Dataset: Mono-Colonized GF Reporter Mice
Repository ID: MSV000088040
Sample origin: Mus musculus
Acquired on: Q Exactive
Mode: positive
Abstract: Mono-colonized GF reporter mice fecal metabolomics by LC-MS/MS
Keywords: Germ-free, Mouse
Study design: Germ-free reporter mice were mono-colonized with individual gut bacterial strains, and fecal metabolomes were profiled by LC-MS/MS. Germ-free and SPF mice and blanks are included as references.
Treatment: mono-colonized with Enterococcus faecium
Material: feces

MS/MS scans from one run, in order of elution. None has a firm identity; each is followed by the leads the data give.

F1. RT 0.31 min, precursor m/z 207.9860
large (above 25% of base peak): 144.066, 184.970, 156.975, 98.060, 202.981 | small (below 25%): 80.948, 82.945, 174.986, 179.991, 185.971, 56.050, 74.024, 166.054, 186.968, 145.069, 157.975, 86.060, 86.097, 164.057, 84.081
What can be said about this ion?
Losses from the precursor: CO to 179.991. No confident formula. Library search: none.

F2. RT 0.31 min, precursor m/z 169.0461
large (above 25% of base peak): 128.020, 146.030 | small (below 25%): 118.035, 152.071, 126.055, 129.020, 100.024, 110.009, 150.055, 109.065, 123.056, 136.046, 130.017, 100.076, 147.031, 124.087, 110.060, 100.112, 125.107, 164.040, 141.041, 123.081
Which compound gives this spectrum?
No confident formula. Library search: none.

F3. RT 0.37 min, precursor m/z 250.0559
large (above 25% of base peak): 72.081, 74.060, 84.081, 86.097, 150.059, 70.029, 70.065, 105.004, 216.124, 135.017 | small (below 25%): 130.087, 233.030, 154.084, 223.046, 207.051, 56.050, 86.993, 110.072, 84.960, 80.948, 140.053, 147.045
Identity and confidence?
Losses from the precursor: NH3 to 233.030, HCN to 223.046, HNCO to 207.051. Candidate ion formulas, none certain: C8H12NO8+ (score 0.83, explains 66%). The first would be C8H11NO8 as [M+H]+. Under C8H12NO8+: main product ions: 233.030 C8H9O8+, 223.046 C7H11O8+, 207.051 C7H11O7+, 84.081 C5H10N+, 74.060 C3H8NO+, 72.081 C4H10N+, 70.065 C4H8N+, 70.029 C3H4NO+, 56.050 C3H6N+. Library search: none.

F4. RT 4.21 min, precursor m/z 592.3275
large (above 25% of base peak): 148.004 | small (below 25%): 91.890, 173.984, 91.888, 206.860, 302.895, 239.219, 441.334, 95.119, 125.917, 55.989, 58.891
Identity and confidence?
Ion C30H51NNaO7S+, likely [M+Na]+ of C30H51NO7S; structure open. Another ion of the same compound would help confirm this. (p = 0.78).
Assigned peaks: 173.984 C3H5NNaO4S+ | 441.334 C27H46NaO3+

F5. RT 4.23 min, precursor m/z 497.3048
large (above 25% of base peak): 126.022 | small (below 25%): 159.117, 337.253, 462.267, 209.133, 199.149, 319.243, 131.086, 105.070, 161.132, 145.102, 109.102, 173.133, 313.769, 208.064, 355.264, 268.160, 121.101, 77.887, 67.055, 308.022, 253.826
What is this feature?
Ion C26H45N2O5S+, likely [M+NH4]+ of C26H41NO5S; structure open. Likely class: Steroids and steroid derivatives. (p = 0.71).
Ranked candidates for C26H41NO5S [M+NH4]+: 0.09 CC(CCC(=O)NCCS(=O)(=O)O)C1CCC2C3C(=O)CC4CC=CCC4(C)C3CCC12C (in silico) | 0.07 CC(CCC(=O)NCCS(=O)(=O)O)C1CCC2C3C=CC4CC(=O)CCC4(C)C3CCC12C (in silico) | 0.84 not listed
Assigned peaks: 67.055 C5H7+ | 105.070 C8H9+ | 109.102 C8H13+ | 121.101 C9H13+ | 126.022 C2H8NO3S+ | 131.086 C10H11+ | 145.102 C11H13+ | 159.117 C12H15+ | 161.132 C12H17+ | 173.133 C13H17+ | 199.149 C15H19+ | 208.064 C7H14NO4S+ | 355.264 C24H35O2+ | 462.267 C26H40NO4S+

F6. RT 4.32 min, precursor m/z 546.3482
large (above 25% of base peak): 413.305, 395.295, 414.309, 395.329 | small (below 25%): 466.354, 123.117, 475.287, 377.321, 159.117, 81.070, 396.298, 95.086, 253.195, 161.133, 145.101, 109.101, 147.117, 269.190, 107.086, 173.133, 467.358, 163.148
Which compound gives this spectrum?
Ion formula probably C28H52NO7S+. Another ion of the same compound would help confirm this. (p = 0.68).
Assigned peaks: 81.070 C6H9+ | 95.086 C7H11+ | 107.086 C8H11+ | 109.101 C8H13+ | 123.117 C9H15+ | 145.101 C11H13+ | 147.117 C11H15+ | 159.117 C12H15+ | 161.133 C12H17+ | 163.148 C12H19+ | 173.133 C13H17+ | 253.195 C19H25+ | 269.190 C19H25O+ | 395.295 C27H39O2+ | 413.305 C27H41O3+ | 466.354 C27H48NO5+ | 475.287 C28H43O4S+

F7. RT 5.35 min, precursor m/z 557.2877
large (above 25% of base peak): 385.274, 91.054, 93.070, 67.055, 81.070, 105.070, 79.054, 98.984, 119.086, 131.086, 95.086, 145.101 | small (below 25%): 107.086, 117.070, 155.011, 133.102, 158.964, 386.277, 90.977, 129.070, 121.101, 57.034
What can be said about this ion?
A weak lead: LPG 22:6, C28H45O9P, [M+H]+. (p = 0.63).
Assigned peaks: 57.034 C3H5O+ | 67.055 C5H7+ | 79.054 C6H7+ | 81.070 C6H9+ | 91.054 C7H7+ | 93.070 C7H9+ | 95.086 C7H11+ | 98.984 H4O4P+ | 105.070 C8H9+ | 107.086 C8H11+ | 117.070 C9H9+ | 119.086 C9H11+ | 121.101 C9H13+ | 129.070 C10H9+ | 131.086 C10H11+ | 133.102 C10H13+ | 145.101 C11H13+ | 155.011 C3H8O5P+ | 385.274 C25H37O3+
